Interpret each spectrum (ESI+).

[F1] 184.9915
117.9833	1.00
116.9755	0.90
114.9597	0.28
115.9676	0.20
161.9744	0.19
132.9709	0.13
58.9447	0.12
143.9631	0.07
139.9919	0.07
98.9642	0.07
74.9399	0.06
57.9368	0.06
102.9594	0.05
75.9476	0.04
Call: Reads as inorganic or metal-containing ion. Retention 6.6 min.

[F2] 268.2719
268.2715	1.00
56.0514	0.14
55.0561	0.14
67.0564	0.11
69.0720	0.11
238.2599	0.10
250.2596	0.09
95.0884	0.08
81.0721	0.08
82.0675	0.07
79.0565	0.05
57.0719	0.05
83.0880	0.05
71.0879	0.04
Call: Mass differences fit H2O to 250.2596, CH2O to 238.2599. No confident formula. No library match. Retention 6.5 min.

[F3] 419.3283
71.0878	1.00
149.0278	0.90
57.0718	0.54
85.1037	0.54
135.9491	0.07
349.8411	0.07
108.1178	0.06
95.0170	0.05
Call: Tentative composition C25H43N2O3+. A better scan would help confirm this. Some main peaks are unassigned, so the spectrum may be mixed. Retention 6.6 min.

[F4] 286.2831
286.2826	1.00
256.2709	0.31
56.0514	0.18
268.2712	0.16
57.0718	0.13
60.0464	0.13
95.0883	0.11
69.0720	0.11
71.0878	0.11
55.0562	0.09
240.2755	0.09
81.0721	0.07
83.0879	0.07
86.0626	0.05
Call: Tentative composition C18H37O2+. What was isolated is the M+1 isotope of that ion. Retention 6.7 min.

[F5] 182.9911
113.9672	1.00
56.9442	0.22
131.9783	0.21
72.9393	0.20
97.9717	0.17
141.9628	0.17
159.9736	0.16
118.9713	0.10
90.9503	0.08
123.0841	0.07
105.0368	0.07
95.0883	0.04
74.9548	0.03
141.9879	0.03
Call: Reads as inorganic or metal-containing ion. Retention 6.7 min.

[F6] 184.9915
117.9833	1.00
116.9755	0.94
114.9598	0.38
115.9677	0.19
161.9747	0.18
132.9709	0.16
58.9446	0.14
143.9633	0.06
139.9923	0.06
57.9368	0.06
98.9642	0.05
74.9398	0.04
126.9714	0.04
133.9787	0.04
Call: Reads as inorganic or metal-containing ion. Retention 6.7 min.

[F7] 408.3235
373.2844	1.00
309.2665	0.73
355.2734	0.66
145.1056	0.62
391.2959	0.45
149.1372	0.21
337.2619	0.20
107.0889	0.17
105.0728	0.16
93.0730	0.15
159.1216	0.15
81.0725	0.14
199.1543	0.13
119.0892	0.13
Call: Mass differences fit NH3 to 391.2959, H2O + NH3 to 373.2844. Candidate ion formulas, none certain: C23H42N3O3+ 0.62. Top candidate: [M+H]+ of C23H41N3O3. Under C23H42N3O3+: main product ions: 391.2959 C23H39N2O3+, 373.2844 C23H37N2O2+, 355.2734 C23H35N2O+. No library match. Retention 6.6 min.

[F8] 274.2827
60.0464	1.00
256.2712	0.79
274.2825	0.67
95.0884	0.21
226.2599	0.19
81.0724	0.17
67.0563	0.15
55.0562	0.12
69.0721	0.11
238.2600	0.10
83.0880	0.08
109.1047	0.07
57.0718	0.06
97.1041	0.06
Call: Mass differences fit H2O to 256.2712, 2 H2O to 238.2600. No confident formula. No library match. Retention 6.4 min.

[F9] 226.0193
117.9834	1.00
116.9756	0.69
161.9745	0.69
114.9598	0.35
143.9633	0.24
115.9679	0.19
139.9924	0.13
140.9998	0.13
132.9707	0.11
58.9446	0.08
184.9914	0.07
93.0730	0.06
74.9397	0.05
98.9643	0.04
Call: Reads as inorganic or metal-containing ion. Retention 6.5 min.

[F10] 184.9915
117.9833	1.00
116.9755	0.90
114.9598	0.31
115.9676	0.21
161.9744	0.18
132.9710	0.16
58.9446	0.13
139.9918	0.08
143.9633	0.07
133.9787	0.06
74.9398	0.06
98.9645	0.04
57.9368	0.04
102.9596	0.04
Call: Reads as inorganic or metal-containing ion. Retention 6.5 min.

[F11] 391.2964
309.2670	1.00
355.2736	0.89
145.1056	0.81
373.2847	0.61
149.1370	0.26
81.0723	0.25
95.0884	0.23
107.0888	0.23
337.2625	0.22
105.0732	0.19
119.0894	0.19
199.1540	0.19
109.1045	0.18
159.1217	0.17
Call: Composition C21H40N2NaO3+; not identified further. Another ion of the same compound would help confirm this. Some main peaks are unassigned, so the spectrum may be mixed. Retention 6.6 min.

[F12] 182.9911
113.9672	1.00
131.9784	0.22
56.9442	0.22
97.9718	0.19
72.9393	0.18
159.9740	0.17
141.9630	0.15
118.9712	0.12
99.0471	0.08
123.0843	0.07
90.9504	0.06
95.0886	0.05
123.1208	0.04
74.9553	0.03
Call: Reads as inorganic or metal-containing ion. Retention 6.6 min.

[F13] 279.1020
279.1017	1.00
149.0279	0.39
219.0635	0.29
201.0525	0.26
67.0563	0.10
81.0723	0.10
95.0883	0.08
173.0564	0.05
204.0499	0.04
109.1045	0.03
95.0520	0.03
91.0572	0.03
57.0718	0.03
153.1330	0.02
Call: Tentative composition C18H15O3+. May be an in-source fragment. Some main peaks are unassigned, so the spectrum may be mixed. Retention 6.5 min.

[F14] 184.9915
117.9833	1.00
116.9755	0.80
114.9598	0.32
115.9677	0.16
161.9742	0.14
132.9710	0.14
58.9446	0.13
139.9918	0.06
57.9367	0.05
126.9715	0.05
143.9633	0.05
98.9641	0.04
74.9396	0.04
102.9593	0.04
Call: Reads as inorganic or metal-containing ion. Retention 6.5 min.

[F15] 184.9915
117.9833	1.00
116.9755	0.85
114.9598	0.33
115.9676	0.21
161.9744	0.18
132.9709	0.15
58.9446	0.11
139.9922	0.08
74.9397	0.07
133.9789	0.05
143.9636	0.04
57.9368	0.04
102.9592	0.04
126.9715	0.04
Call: Reads as inorganic or metal-containing ion. Retention 6.4 min.

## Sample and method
Species: Mus musculus
Mass spectrometer: Q Exactive
Study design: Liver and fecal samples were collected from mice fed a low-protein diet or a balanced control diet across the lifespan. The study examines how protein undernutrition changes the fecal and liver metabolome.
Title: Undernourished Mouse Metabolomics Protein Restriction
